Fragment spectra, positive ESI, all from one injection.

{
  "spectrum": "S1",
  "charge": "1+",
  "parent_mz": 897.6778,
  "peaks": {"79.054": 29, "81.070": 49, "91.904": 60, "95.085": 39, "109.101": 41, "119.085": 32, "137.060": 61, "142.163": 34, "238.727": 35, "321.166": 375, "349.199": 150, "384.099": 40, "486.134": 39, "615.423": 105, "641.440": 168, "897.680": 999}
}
Ion formula probably C62H89O4+. This ion alone may not settle the call. tR 11.2 min.

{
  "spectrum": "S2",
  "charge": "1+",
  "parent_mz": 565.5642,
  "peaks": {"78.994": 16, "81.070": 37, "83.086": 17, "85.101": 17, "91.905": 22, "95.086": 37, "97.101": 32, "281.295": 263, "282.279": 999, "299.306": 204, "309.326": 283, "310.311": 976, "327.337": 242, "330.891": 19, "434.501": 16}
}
[M+H]+ of C36H72N2O2; probably N-[2-(hexadecanoylamino)ethyl]octadecanamide, CCCCCCCCCCCCCCCCCC(=O)NCCNC(=O)CCCCCCCCCCCCCCC or a near isomer. Class: Fatty Acyls. tR 11.4 min.
Possible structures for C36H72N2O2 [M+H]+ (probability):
  N-[2-(hexadecanoylamino)ethyl]octadecanamide, CCCCCCCCCCCCCCCCCC(=O)NCCNC(=O)CCCCCCCCCCCCCCC, p=0.73
  something else, p=0.27
Fragment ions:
  m/z 281.295 C18H37N2+
  m/z 282.279 C18H36NO+
  m/z 299.306 C18H39N2O+
  m/z 309.326 C20H41N2+
  m/z 310.311 C20H40NO+
  m/z 327.337 C20H43N2O+

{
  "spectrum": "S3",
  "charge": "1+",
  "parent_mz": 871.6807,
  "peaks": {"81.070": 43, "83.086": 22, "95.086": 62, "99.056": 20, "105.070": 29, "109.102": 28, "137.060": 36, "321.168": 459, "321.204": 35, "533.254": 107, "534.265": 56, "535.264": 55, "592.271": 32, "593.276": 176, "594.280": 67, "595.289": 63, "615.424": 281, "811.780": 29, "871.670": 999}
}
By mass alone: 109.102 C8H13+, 105.070 C8H9+, 95.086 C7H11+, 81.070 C6H9+. tR 11.3 min.

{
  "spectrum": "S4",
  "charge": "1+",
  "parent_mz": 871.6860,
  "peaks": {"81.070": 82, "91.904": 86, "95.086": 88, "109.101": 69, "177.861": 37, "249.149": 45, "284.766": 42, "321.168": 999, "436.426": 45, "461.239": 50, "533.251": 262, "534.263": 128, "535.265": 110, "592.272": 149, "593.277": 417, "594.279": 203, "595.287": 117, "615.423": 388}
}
By mass alone: 109.101 C8H13+, 95.086 C7H11+, 81.070 C6H9+. tR 11.2 min.

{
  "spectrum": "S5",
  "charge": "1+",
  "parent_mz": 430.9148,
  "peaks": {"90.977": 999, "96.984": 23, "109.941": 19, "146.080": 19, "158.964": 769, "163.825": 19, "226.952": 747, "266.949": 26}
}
Probably not a sample metabolite as such: salt cluster ion, C6H6O12Na7+. tR 11.5 min.

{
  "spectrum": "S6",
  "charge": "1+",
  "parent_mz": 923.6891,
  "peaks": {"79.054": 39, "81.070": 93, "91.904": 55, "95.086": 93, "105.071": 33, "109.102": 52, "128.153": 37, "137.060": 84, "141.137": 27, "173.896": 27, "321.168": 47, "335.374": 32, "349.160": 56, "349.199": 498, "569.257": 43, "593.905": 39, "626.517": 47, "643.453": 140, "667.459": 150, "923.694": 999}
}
By mass alone: 109.102 C8H13+, 105.071 C8H9+, 95.086 C7H11+, 81.070 C6H9+, 79.054 C6H7+. tR 11.3 min.

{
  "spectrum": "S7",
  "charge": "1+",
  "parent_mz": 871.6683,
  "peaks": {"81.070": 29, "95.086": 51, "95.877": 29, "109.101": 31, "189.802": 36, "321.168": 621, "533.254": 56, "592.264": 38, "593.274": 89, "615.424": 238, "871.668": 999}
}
Ion C51H92NaO9+, likely [M+Na]+ of C51H92O9; structure open. tR 11.3 min.
Fragment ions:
  m/z 81.070 C6H9+
  m/z 95.086 C7H11+
  m/z 109.101 C8H13+
  m/z 321.168 C16H26NaO5+
  m/z 615.424 C35H60NaO7+
  m/z 871.668 precursor

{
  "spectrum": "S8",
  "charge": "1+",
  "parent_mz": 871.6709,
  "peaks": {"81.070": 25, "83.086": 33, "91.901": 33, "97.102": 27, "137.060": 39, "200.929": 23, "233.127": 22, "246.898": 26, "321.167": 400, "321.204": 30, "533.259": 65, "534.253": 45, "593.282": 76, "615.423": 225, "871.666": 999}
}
By mass alone: 137.060 C8H9O2+, 97.102 C7H13+, 83.086 C6H11+, 81.070 C6H9+. tR 11.3 min.

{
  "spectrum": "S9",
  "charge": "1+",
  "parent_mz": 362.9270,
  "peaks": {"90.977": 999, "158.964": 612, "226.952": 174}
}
Probably not a sample metabolite as such: salt cluster ion, C5H5O10Na6+. tR 11.5 min.

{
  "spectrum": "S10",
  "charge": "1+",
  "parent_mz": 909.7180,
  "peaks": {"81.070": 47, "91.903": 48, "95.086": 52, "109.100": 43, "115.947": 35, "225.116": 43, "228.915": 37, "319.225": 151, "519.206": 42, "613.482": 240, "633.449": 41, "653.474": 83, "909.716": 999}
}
Ion C55H98NaO8+, likely [M+Na]+ of C55H98O8; structure open. Class: Glycerolipids. tR 11.4 min.
Fragment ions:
  m/z 81.070 C6H9+
  m/z 95.086 C7H11+
  m/z 109.100 C8H13+
  m/z 319.225 C18H32NaO3+
  m/z 653.474 C39H66NaO6+
  m/z 909.716 precursor

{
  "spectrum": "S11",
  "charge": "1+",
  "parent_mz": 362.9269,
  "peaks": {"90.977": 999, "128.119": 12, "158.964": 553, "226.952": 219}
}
Reads as inorganic or metal-containing ion. tR 11.4 min.

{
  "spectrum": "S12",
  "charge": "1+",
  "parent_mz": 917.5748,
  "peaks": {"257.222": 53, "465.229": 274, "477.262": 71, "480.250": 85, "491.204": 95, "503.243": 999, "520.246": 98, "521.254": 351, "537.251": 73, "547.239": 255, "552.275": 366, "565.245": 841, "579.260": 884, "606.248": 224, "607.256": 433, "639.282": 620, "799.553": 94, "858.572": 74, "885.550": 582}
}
Ion formula probably C56H77N4O7+. tR 11.4 min.
Possible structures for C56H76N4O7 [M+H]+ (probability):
  C=Cc1c(C)c2cc3nc(c4c5nc(cc6[nH]c(cc1[nH]2)c(C)c6CC)C(C)=C5C(=O)OC4(OC)C(=O)OC)C(CCC(=O)OCC=C(C)CCCC(C)CCCC(C)CCCC(C)C)C3C, p=0.27
  C=Cc1c2[nH]c(c1C)C=C1N=C(C(=C(O)C(=O)OC)C3=NC(=CC4=NC(=C2)C(C)=C4CC)C(C)=C3C(=O)OC)C(CCC(=O)OCC=C(C)CCCC(C)CCCC(C)CCCC(C)C)C1C, p=0.04
  something else, p=0.69
Fragment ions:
  m/z 257.222 C14H29N2O2+
  m/z 480.250 C27H34N3O5+
  m/z 520.246 C29H34N3O6+
  m/z 537.251 C32H33N4O4+
  m/z 552.275 C35H38NO5+
  m/z 565.245 C33H33N4O5+
  m/z 579.260 C34H35N4O5+
  m/z 606.248 C37H36NO7+
  m/z 607.256 C35H35N4O6+
  m/z 639.282 C36H39N4O7+

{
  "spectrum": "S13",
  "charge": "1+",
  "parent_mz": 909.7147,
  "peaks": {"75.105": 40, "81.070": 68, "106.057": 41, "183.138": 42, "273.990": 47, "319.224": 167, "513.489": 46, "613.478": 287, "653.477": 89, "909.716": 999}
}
Ion formula probably C55H98NaO8+. tR 11.5 min.

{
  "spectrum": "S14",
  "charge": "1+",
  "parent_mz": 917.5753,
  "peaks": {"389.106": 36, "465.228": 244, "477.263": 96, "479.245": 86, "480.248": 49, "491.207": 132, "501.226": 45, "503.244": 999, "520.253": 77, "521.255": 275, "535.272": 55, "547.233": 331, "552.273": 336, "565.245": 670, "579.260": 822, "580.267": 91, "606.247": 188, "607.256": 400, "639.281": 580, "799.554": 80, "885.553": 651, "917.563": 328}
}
Ion formula probably C56H77N4O7+. tR 11.5 min.
Possible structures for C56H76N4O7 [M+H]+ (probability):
  C=Cc1c(C)c2cc3nc(c4c5nc(cc6[nH]c(cc1[nH]2)c(C)c6CC)C(C)=C5C(=O)OC4(OC)C(=O)OC)C(CCC(=O)OCC=C(C)CCCC(C)CCCC(C)CCCC(C)C)C3C, p=0.27
  C=Cc1c2[nH]c(c1C)C=C1N=C(C(=C(O)C(=O)OC)C3=NC(=CC4=NC(=C2)C(C)=C4CC)C(C)=C3C(=O)OC)C(CCC(=O)OCC=C(C)CCCC(C)CCCC(C)CCCC(C)C)C1C, p=0.04
  something else, p=0.69
Fragment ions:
  m/z 477.263 C30H37O5+
  m/z 547.233 C33H31N4O4+
  m/z 552.273 C30H38N3O7+
  m/z 565.245 C33H33N4O5+
  m/z 579.260 C34H35N4O5+
  m/z 606.247 C35H34N4O6+•
  m/z 607.256 C35H35N4O6+
  m/z 639.281 C36H39N4O7+
  m/z 885.553 C55H73N4O6+ (loss of CH4O)

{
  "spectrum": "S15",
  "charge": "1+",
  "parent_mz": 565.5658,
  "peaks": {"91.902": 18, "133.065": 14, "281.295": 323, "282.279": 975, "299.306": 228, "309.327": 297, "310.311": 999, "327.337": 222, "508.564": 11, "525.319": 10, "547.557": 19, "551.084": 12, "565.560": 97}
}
[M+H]+ of C36H72N2O2; probably N-[2-(hexadecanoylamino)ethyl]octadecanamide, CCCCCCCCCCCCCCCCCC(=O)NCCNC(=O)CCCCCCCCCCCCCCC or a near isomer. Class: Fatty Acyls. tR 11.2 min.
Possible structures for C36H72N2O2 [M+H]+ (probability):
  N-[2-(hexadecanoylamino)ethyl]octadecanamide, CCCCCCCCCCCCCCCCCC(=O)NCCNC(=O)CCCCCCCCCCCCCCC, p=0.73
  something else, p=0.27
Fragment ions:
  m/z 281.295 C18H37N2+
  m/z 282.279 C18H36NO+
  m/z 299.306 C18H39N2O+
  m/z 309.327 C20H41N2+
  m/z 310.311 C20H40NO+
  m/z 327.337 C20H43N2O+

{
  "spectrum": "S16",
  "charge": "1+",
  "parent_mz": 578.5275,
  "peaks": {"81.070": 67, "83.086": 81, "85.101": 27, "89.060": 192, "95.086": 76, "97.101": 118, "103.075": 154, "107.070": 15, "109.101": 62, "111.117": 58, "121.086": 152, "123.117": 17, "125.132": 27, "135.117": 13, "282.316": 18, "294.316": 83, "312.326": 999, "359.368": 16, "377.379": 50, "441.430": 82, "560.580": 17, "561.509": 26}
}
By mass alone: 121.086 C5H13O3+, 111.117 C8H15+, 109.101 C8H13+, 103.075 C5H11O2+, 97.101 C7H13+, 95.086 C7H11+, 89.060 C4H9O2+, 83.086 C6H11+, 81.070 C6H9+. tR 11.4 min.

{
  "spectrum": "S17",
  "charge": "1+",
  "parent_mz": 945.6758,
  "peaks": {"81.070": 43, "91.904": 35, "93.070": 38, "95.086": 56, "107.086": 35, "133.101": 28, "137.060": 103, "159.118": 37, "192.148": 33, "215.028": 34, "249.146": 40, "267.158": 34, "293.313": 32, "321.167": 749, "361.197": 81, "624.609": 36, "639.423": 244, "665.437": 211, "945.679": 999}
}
By mass alone: 137.060 C8H9O2+, 95.086 C7H11+, 93.070 C7H9+, 81.070 C6H9+. tR 11.5 min.

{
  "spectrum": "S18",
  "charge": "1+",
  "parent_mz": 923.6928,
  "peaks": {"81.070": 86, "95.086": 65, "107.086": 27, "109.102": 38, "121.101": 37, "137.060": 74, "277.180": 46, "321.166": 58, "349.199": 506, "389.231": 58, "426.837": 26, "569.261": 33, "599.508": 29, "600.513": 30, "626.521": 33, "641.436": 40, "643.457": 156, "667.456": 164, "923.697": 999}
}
Ion formula probably C55H96NaO9+. tR 11.3 min.
Fragment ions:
  m/z 81.070 C6H9+
  m/z 95.086 C7H11+
  m/z 107.086 C8H11+
  m/z 109.102 C8H13+
  m/z 121.101 C9H13+
  m/z 137.060 C8H9O2+
  m/z 277.180 C17H25O3+
  m/z 349.199 C18H30NaO5+
  m/z 667.456 C39H64NaO7+
  m/z 923.697 precursor

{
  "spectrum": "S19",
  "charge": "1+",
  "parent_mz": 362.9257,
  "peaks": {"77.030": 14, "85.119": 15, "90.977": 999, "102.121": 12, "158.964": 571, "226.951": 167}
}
Probably not a sample metabolite as such: salt cluster ion, C5H5O10Na6+. tR 11.2 min.

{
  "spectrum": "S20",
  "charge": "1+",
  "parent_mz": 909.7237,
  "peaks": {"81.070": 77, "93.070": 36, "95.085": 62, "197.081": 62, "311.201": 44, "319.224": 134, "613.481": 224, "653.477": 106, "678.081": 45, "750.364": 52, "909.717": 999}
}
By mass alone: 95.085 C7H11+, 93.070 C7H9+, 81.070 C6H9+. tR 11.5 min.

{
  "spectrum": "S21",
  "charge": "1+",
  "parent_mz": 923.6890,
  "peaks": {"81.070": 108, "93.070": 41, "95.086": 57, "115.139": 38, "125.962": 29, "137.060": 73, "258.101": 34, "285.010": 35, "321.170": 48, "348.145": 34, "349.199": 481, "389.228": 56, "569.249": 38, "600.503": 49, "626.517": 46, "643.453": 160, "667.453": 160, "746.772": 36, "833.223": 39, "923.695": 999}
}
By mass alone: 95.086 C7H11+, 93.070 C7H9+, 81.070 C6H9+. tR 11.3 min.

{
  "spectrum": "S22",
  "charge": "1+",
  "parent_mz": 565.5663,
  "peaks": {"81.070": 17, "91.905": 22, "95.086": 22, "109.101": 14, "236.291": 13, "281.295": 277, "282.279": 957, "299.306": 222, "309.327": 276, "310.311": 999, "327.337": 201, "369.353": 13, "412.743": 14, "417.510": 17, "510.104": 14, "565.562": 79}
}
[M+H]+ of C36H72N2O2; probably N-[2-(hexadecanoylamino)ethyl]octadecanamide, CCCCCCCCCCCCCCCCCC(=O)NCCNC(=O)CCCCCCCCCCCCCCC or a near isomer. Class: Fatty Acyls. tR 11.3 min.
Possible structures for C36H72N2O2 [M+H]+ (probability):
  N-[2-(hexadecanoylamino)ethyl]octadecanamide, CCCCCCCCCCCCCCCCCC(=O)NCCNC(=O)CCCCCCCCCCCCCCC, p=0.73
  something else, p=0.27
Fragment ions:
  m/z 281.295 C18H37N2+
  m/z 282.279 C18H36NO+
  m/z 299.306 C18H39N2O+
  m/z 309.327 C20H41N2+
  m/z 310.311 C20H40NO+
  m/z 327.337 C20H43N2O+
  m/z 565.562 precursor

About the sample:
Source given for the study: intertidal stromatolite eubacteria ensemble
Instrument: Q Exactive
Preparation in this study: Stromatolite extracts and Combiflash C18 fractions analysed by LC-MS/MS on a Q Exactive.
Study design: Stromatolite samples from an intertidal pool were profiled by LC-MS/MS for natural products. Four subsamples (flags) were extracted, and one bulk extract was separated into C18 flash chromatography fractions.
Setting: intertidal pool
Study: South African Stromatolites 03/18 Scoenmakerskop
